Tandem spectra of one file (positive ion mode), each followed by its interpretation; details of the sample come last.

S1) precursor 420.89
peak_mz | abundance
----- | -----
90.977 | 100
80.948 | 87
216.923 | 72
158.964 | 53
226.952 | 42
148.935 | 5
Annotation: Reads as inorganic or metal-containing ion. (p = 0.80). RT 783 s.

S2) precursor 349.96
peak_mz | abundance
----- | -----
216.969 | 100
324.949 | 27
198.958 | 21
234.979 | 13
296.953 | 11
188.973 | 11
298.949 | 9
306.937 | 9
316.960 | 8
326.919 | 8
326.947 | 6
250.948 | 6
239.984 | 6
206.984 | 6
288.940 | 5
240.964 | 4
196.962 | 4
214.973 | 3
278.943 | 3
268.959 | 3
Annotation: Reads as inorganic or metal-containing ion. (p = 0.80). RT 787 s.

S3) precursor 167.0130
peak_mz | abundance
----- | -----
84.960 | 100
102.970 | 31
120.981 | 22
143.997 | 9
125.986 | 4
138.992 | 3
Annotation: Reads as inorganic or metal-containing ion. (p = 0.80). RT 787 s.

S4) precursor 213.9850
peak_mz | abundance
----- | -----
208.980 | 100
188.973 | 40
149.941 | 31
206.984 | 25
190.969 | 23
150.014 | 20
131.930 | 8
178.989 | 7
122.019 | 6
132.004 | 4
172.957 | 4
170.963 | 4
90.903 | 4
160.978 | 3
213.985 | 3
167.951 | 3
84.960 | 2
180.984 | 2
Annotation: Reads as inorganic or metal-containing ion. (p = 0.80). RT 790 s.

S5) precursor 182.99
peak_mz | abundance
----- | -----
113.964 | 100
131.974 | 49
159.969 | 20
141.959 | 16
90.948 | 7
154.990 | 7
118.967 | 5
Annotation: Reads as inorganic or metal-containing ion. (p = 0.80). RT 785 s.

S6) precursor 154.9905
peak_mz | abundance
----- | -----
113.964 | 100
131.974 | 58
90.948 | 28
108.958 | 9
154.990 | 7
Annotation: Reads as inorganic or metal-containing ion. (p = 0.80). RT 789 s.

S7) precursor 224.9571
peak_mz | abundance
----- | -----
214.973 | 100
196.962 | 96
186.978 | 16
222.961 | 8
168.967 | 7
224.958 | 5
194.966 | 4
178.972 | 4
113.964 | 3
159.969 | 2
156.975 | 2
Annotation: Reads as inorganic or metal-containing ion. (p = 0.80). RT 789 s.

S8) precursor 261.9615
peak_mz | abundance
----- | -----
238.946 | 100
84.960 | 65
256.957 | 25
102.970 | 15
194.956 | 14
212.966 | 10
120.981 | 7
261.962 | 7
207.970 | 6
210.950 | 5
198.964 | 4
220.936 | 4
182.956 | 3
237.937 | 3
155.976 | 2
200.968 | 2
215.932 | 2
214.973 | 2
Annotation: Reads as inorganic or metal-containing ion. (p = 0.80). RT 787 s.

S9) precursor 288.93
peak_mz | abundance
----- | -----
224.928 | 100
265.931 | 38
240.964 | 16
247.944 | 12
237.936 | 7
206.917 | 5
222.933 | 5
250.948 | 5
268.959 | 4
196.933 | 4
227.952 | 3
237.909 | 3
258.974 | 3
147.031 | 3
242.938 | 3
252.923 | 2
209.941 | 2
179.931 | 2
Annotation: Reads as inorganic or metal-containing ion. (p = 0.80). RT 788 s.

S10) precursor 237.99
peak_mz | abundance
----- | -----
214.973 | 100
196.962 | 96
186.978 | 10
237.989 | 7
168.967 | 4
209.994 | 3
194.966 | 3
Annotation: Reads as inorganic or metal-containing ion. (p = 0.80). RT 790 s.

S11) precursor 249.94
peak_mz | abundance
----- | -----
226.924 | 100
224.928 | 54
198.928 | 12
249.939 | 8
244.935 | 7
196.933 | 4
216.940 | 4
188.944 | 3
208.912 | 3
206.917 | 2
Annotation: Reads as inorganic or metal-containing ion. (p = 0.80). RT 789 s.

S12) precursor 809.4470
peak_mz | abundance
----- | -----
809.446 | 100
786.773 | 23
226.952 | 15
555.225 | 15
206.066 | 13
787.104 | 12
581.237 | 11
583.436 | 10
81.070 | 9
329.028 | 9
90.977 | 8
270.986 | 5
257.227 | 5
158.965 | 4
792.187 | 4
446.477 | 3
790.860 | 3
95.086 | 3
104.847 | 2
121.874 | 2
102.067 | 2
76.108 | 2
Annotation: By mass alone: 95.086 C7H11+, 81.070 C6H9+. Formula: undetermined. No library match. RT 784 s.

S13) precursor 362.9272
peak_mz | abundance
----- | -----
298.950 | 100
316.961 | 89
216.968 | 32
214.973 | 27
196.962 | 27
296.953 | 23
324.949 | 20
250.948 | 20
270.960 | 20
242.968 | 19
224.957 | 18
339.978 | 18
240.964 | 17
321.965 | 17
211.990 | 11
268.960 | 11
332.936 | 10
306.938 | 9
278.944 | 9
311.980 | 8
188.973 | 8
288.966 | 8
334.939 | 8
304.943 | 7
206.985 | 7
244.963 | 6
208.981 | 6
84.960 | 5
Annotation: Reads as inorganic or metal-containing ion. (p = 0.80). RT 786 s.

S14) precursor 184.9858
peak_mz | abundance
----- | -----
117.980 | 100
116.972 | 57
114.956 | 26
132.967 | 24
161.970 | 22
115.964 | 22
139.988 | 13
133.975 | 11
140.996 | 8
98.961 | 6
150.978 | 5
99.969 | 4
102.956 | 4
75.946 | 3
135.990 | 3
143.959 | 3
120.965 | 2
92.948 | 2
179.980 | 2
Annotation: Reads as inorganic or metal-containing ion. (p = 0.80). RT 785 s.

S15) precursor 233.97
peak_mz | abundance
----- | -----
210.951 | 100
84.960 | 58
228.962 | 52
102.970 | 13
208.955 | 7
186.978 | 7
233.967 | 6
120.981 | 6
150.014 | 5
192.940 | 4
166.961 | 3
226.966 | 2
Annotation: Reads as inorganic or metal-containing ion. (p = 0.80). RT 790 s.

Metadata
Organism listed for the study: Pseudonitzschia
Instrument: Q-Exactive
Preparation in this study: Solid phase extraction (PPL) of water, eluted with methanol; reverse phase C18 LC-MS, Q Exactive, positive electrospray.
Extract: unfiltered
Material: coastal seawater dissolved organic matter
Setting: coastal seawater site
Data set: Pseudonitzschia Metabolomes
